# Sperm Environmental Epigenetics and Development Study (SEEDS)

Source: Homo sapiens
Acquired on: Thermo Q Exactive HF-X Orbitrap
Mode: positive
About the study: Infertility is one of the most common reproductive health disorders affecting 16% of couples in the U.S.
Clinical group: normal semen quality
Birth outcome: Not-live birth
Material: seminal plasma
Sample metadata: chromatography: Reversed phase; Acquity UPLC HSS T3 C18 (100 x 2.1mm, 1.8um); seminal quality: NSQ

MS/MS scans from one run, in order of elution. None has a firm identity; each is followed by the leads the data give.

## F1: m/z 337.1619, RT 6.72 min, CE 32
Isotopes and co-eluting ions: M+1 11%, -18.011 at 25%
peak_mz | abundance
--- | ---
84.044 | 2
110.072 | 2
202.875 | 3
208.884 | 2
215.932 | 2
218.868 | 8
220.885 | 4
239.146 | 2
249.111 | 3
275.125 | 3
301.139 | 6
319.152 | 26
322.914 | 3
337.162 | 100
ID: C16H26NaO6+; most likely C16H26O6 as [M+Na]+. No structure assigned.
Assigned peaks: 249.111: C12H18NaO4+ (loss of C4H8O2); 275.125: C14H20NaO4+ (loss of C2H6O2); 319.152: C16H24NaO5+ (loss of H2O); 337.162: C16H26NaO6+ (precursor)

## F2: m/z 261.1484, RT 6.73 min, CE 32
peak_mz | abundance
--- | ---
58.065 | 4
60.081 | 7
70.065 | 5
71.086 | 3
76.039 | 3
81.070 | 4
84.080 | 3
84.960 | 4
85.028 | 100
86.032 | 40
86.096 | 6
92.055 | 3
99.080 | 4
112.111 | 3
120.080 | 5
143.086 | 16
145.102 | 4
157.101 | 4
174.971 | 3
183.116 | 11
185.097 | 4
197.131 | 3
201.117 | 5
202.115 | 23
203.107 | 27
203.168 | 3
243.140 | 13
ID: Tentative composition C16H21O3+. The spectrum may be mixed.
Assigned peaks: 81.070: C6H9+; 85.028: C4H5O2+; 99.080: C6H11O+; 143.086: C11H11+; 183.116: C14H15+ (loss of C2H6O3); 203.107: C13H15O2+ (loss of C3H6O)

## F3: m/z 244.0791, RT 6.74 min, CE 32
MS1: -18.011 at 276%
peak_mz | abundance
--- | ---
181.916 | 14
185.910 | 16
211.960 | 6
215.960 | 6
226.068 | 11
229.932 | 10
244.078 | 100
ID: Tentative composition C8H15NNaO6+.

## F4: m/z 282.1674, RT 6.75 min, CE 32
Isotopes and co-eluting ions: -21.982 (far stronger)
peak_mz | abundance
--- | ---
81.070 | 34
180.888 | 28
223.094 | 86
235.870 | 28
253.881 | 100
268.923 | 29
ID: Tentative composition C13H25NNaO4+. This scan alone may not settle the call.

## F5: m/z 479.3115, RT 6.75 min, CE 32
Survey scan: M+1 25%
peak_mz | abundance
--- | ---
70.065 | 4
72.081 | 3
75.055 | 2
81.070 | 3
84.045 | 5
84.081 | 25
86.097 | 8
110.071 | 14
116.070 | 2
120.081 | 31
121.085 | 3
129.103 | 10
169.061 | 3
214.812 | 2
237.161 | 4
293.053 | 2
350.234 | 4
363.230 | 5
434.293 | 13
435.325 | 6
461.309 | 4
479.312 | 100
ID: The ion is C26H43N2O6+. This scan alone may not settle the call.
Assigned peaks: 70.065: C4H8N+; 72.081: C4H10N+; 75.055: C2H7N2O+; 81.070: C6H9+; 84.045: C4H6NO+; 84.081: C5H10N+; 86.097: C5H12N+; 116.070: C5H10NO2+; 120.081: C8H10N+; 129.103: C6H13N2O+; 169.061: C7H9N2O3+; 350.234: C20H32NO4+; 479.312: C26H43N2O6+ (precursor)

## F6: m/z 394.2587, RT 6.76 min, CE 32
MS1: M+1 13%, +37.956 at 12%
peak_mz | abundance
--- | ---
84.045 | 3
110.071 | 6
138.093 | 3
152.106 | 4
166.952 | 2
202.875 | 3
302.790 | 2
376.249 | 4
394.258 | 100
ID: The ion is C22H36NO5+. This scan alone may not settle the call.

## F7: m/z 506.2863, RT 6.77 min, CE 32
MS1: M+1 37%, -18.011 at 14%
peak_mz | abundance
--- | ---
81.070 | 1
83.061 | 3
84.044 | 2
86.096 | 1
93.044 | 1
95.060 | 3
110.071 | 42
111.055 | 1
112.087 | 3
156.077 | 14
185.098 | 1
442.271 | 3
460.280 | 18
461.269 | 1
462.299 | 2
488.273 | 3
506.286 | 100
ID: C26H40N3O7+; most likely C26H39N3O7 as [M+H]+. No structure assigned.
Assigned peaks: 83.061: C4H7N2+; 84.044: C4H6NO+; 95.060: C5H7N2+; 110.071: C5H8N3+; 112.087: C5H10N3+; 156.077: C6H10N3O2+; 442.271: C25H36N3O4+ (loss of CH2O2 + H2O); 460.280: C25H38N3O5+ (loss of CH2O2); 506.286: C26H40N3O7+ (precursor)

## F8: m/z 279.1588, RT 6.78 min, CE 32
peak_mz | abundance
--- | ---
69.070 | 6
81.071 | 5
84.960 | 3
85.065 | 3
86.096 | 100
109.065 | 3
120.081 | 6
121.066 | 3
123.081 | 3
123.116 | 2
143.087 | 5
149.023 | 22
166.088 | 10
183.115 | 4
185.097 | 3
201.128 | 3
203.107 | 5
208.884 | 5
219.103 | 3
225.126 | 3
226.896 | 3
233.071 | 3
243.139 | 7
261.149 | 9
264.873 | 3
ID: Small ions: 120.081 C8H10N+, 86.096 C5H12N+, 69.070 C5H9+. No confident formula. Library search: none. The spectrum may be mixed.

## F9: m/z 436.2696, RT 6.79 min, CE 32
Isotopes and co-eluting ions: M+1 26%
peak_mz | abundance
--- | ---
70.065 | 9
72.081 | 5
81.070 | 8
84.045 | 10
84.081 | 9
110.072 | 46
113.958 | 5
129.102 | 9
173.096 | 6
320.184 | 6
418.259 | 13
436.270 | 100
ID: Tentative composition C24H38NO6+.

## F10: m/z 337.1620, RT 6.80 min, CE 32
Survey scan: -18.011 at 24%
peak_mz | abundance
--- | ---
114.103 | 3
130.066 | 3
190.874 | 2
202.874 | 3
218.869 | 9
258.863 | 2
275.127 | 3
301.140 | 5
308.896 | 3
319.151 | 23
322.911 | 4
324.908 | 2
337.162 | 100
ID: C16H26NaO6+; most likely C16H26O6 as [M+Na]+. No structure assigned.

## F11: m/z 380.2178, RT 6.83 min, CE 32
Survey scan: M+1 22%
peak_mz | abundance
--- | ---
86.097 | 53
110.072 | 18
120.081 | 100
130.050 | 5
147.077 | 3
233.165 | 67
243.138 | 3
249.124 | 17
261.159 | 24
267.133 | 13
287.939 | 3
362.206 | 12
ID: [M+H]+ of C19H29N3O5; a weak lead is Leu-Phe-Thr, CC(C)CC(N)C(=O)NC(Cc1ccccc1)C(=O)NC(C(=O)O)C(C)O or something close to it. Class: Polypeptides.
Possible structures for C19H29N3O5 [M+H]+ (probability): 0.22 Ile-Phe-Thr, CCC(C)C(N)C(=O)NC(Cc1ccccc1)C(=O)NC(C(=O)O)C(C)O; 0.19 Leu-Phe-Thr, CC(C)CC(N)C(=O)NC(Cc1ccccc1)C(=O)NC(C(=O)O)C(C)O; 0.59 none of these
Assigned peaks: 86.097: C5H12N+; 110.072: C5H8N3+; 120.081: C8H10N+; 130.050: C5H8NO3+; 233.165: C14H21N2O+; 249.124: C13H17N2O3+

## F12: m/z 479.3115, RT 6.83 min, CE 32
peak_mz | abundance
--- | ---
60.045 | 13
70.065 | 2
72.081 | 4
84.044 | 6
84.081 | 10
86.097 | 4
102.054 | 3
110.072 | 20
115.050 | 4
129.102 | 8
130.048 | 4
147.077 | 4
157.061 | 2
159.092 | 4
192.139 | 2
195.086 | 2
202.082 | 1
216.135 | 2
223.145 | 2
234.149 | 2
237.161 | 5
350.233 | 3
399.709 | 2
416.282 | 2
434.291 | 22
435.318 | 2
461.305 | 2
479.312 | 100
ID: The ion is C26H43N2O6+. This scan alone may not settle the call. The spectrum may be mixed.
Assigned peaks: 60.045: C2H6NO+; 70.065: C4H8N+; 72.081: C4H10N+; 84.044: C4H6NO+; 84.081: C5H10N+; 86.097: C5H12N+; 102.054: C4H8NO2+; 115.050: C4H7N2O2+; 129.102: C6H13N2O+; 147.077: C5H11N2O3+; 157.061: C6H9N2O3+; 159.092: C10H11N2+; 192.139: C12H18NO+; 195.086: C7H15O6+; 223.145: C12H19N2O2+; 234.149: C14H20NO2+; 350.233: C20H32NO4+; 434.291: C25H40NO5+ (loss of CH3NO); 479.312: C26H43N2O6+ (precursor)

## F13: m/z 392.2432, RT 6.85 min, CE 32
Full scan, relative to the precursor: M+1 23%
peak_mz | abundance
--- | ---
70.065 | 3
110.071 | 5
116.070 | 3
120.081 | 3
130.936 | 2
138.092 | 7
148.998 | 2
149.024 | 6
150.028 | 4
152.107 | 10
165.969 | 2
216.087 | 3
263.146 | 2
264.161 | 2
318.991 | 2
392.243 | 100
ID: Tentative composition C22H34NO5+.
Assigned peaks: 70.065: C4H8N+; 116.070: C5H10NO2+; 120.081: C8H10N+; 138.092: C8H12NO+; 149.024: C8H5O3+; 152.107: C9H14NO+; 216.087: C9H14NO5+; 392.243: C22H34NO5+ (precursor)

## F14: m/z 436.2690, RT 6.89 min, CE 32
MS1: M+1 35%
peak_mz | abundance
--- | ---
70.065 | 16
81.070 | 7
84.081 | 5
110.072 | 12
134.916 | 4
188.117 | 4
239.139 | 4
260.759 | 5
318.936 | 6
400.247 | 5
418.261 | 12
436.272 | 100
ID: Tentative composition C24H38NO6+.

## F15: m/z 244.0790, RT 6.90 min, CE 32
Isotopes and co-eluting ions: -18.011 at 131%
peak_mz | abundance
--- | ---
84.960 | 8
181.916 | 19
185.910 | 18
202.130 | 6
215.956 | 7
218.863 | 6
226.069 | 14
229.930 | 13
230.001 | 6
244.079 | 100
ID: The ion is C8H15NNaO6+.

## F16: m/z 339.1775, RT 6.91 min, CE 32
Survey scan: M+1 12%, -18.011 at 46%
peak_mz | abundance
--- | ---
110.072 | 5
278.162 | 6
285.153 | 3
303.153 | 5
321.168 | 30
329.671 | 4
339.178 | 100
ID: Neutral losses: H2O to 321.168. No confident formula. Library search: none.

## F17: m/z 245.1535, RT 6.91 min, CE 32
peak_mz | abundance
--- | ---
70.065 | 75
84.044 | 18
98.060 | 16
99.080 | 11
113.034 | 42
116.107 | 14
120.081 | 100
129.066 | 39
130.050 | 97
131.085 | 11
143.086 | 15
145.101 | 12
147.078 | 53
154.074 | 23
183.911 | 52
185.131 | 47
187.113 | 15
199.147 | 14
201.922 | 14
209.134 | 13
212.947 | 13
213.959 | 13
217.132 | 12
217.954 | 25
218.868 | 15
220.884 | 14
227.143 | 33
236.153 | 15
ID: Neutral losses: H2O to 227.143. Small ions: 145.101 C11H13+, 143.086 C11H11+, 131.085 C10H11+, 99.080 C6H11O+, 70.065 C4H8N+. No confident formula. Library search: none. The spectrum may be mixed.

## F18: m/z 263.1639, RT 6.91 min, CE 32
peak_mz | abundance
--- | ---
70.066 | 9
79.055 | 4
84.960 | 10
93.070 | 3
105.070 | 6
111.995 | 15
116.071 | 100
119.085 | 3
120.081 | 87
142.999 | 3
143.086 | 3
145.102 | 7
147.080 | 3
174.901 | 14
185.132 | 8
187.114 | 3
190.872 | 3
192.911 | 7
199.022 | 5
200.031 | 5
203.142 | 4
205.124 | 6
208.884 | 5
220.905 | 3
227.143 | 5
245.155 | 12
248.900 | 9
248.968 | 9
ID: Small ions: 145.102 C11H13+, 105.070 C8H9+, 70.066 C4H8N+. No confident formula. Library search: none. The spectrum may be mixed.

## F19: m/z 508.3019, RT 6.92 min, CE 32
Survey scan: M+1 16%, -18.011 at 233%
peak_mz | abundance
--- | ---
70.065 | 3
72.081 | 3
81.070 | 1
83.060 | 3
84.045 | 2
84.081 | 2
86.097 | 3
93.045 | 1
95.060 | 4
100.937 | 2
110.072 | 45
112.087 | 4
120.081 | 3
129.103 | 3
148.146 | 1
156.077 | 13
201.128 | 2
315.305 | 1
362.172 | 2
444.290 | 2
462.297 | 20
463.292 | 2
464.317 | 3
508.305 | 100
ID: Tentative composition C26H42N3O7+.
Assigned peaks: 70.065: C4H8N+; 72.081: C4H10N+; 83.060: C4H7N2+; 84.045: C4H6NO+; 84.081: C5H10N+; 86.097: C5H12N+; 95.060: C5H7N2+; 110.072: C5H8N3+; 112.087: C5H10N3+; 120.081: C8H10N+; 129.103: C6H13N2O+; 156.077: C6H10N3O2+; 462.297: C25H40N3O5+ (loss of CH2O2); 508.305: C26H42N3O7+ (precursor)
